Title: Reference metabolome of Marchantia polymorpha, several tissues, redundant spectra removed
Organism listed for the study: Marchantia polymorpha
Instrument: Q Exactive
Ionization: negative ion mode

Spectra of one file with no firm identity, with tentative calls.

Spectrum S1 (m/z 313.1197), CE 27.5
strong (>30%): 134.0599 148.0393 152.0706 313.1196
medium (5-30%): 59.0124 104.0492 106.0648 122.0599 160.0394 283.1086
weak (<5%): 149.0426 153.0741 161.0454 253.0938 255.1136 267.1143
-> Ranked ion formulas (unconfirmed): C9H21N4O6S- (score 0.15, explains 76%).

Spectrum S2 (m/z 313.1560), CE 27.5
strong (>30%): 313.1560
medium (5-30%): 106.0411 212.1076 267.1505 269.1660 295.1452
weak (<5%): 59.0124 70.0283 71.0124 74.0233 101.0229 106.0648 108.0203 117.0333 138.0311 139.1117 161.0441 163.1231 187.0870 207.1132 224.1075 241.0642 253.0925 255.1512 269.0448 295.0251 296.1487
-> Ion formula probably C18H21N2O3-.

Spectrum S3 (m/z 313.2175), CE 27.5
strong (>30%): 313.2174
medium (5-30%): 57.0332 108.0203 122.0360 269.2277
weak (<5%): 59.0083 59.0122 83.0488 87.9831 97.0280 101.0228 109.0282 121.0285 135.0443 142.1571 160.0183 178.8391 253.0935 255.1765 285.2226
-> Ion C21H29O2-, likely [M-H]- of C21H30O2; structure open.

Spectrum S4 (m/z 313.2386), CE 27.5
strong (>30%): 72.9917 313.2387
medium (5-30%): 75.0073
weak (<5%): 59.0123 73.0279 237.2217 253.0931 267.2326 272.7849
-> Composition C18H33O4-; not identified further.

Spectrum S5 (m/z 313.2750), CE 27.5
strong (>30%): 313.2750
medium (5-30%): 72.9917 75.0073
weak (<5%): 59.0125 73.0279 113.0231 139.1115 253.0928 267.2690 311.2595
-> Composition C19H37O3-; not identified further.

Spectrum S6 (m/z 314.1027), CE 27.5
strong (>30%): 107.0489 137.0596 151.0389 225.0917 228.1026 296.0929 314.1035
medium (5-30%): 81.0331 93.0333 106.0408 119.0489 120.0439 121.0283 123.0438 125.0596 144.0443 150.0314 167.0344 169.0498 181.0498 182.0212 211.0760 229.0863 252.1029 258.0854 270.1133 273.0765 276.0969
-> Ranked ion formulas (unconfirmed): C12H17ClN5O3- (score 0.29, explains 96%); C9H20N3O7S- (score 0.12, explains 92%). Neutral losses: H2O to 296.0929, CO2 to 270.1133, C3H2O3 to 228.1026. Small ions: 150.0314 C6H4N3O2-.

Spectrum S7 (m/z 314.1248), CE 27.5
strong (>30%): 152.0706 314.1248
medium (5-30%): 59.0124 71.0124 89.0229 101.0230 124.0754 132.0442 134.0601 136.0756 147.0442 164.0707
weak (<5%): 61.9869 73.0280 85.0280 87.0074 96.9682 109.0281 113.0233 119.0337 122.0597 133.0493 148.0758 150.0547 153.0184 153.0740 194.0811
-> Ion C14H20NO7-, likely [M-H]- of C14H21NO7; structure open.

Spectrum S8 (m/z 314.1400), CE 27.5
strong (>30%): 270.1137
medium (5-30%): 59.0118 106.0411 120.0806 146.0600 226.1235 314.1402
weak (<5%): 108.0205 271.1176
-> Ion formula probably C18H20NO4-. Estimated probability 0.90.
Assigned peaks: 226.1235 C15H16NO- loss of C3H4O3; 270.1137 C16H16NO3- loss of C2H4O; 314.1402 C18H20NO4- precursor
